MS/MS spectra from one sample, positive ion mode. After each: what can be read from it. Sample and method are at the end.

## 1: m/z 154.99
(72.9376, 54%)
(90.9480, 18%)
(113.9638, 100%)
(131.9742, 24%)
Reads as inorganic or metal-containing ion. Confidence 0.80. Eluted at 3.3 min.

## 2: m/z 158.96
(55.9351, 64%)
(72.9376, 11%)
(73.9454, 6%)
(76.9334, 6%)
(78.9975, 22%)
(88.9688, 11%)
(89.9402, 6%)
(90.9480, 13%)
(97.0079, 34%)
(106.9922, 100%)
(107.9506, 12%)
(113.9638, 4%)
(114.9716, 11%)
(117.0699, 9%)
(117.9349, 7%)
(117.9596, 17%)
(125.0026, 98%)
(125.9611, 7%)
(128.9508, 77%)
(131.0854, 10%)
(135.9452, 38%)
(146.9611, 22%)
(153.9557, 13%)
Reads as inorganic or metal-containing ion. Confidence 0.80. Eluted at 3.3 min.

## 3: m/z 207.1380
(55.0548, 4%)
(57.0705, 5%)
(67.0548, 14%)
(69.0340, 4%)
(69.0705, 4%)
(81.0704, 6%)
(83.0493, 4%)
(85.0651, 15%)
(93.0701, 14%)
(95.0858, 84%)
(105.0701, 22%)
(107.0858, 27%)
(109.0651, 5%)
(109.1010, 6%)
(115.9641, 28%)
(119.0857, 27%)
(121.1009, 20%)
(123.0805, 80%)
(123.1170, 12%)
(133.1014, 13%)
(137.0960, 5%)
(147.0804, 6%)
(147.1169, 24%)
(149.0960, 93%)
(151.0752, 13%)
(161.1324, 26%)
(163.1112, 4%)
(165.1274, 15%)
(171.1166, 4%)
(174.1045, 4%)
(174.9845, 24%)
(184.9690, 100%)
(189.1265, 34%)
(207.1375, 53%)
Small ions: 165.1274 C11H17O+, 161.1324 C12H17+, 149.0960 C10H13O+, 147.1169 C11H15+, 133.1014 C10H13+, 123.1170 C9H15+, 123.0805 C8H11O+, 119.0857 C9H11+, 109.1010 C8H13+, 109.0651 C7H9O+, 107.0858 C8H11+, 105.0701 C8H9+, 95.0858 C7H11+, 93.0701 C7H9+, 85.0651 C5H9O+, 81.0704 C6H9+, 67.0548 C5H7+, 57.0705 C4H9+. Eluted at 3.3 min.

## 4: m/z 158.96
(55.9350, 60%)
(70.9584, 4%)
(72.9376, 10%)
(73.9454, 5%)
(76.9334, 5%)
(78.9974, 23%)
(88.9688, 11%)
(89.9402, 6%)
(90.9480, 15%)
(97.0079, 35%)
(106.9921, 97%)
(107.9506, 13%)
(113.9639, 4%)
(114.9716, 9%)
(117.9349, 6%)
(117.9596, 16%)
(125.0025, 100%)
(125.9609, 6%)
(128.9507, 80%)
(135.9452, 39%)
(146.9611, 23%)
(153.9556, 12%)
Reads as inorganic or metal-containing ion. Confidence 0.80. Eluted at 3.3 min.

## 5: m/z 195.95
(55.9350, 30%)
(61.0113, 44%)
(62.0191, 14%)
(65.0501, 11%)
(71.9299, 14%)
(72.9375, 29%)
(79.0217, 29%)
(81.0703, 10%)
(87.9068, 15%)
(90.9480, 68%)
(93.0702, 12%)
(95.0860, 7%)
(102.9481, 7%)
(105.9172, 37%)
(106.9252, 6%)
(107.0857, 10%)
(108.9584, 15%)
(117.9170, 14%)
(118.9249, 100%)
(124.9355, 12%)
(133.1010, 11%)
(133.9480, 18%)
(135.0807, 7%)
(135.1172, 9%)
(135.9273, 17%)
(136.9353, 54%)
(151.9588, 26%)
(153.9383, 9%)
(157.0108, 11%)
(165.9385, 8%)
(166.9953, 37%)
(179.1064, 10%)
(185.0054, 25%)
Reads as inorganic or metal-containing ion. Confidence 0.80. Eluted at 3.3 min.

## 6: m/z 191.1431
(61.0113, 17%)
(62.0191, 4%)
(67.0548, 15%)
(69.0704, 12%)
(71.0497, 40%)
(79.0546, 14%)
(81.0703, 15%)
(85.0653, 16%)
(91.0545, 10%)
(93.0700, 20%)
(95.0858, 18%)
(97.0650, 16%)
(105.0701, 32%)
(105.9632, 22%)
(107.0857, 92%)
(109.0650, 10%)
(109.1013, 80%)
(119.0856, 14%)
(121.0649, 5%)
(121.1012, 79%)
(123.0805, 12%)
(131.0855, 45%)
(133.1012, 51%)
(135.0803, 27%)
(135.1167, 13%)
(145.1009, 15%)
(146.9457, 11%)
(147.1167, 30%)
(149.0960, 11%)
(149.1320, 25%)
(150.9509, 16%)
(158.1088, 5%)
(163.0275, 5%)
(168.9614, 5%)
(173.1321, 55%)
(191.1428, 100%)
Small ions: 149.0960 C10H13O+, 147.1167 C11H15+, 145.1009 C11H13+, 135.1167 C10H15+, 135.0803 C9H11O+, 133.1012 C10H13+, 131.0855 C10H11+, 123.0805 C8H11O+, 121.0649 C8H9O+, 119.0856 C9H11+, 109.1013 C8H13+, 109.0650 C7H9O+, 107.0857 C8H11+, 105.0701 C8H9+, 97.0650 C6H9O+, 95.0858 C7H11+, 93.0700 C7H9+, 91.0545 C7H7+, 85.0653 C5H9O+, 81.0703 C6H9+, 79.0546 C6H7+, 71.0497 C4H7O+, 69.0704 C5H9+, 67.0548 C5H7+. Eluted at 3.3 min.

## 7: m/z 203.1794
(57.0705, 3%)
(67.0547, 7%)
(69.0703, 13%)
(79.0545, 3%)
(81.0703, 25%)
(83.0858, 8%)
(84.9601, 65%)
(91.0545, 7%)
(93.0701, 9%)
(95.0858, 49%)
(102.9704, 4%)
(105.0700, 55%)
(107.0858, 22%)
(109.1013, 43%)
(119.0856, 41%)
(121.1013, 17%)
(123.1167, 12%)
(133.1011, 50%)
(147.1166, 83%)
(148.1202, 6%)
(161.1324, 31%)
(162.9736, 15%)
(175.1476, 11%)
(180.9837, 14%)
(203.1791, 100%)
Small ions: 161.1324 C12H17+, 147.1166 C11H15+, 133.1011 C10H13+, 123.1167 C9H15+, 119.0856 C9H11+, 109.1013 C8H13+, 107.0858 C8H11+, 105.0700 C8H9+, 95.0858 C7H11+, 93.0701 C7H9+, 91.0545 C7H7+, 83.0858 C6H11+, 81.0703 C6H9+, 69.0703 C5H9+, 67.0547 C5H7+. Eluted at 3.3 min.

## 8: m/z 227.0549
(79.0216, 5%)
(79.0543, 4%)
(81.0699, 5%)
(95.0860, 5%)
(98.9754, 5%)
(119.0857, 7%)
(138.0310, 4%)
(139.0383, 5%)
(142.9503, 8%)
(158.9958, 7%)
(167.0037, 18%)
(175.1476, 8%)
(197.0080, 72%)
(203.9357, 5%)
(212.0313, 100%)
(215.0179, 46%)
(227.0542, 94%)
Small ions: 81.0699 C6H9+. Eluted at 3.3 min.

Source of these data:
Source: Euphorbiaceae
Acquired on: Q-Exactive Plus
Preparation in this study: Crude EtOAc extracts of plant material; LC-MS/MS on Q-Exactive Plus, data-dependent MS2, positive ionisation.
Method: Q-Exactive Plus, ddMS2, positive mode
Extract: ethyl acetate
Setting: New Caledonia
Material: plant crude extract
Data set: New Caledonian Euphorbiaceae part2
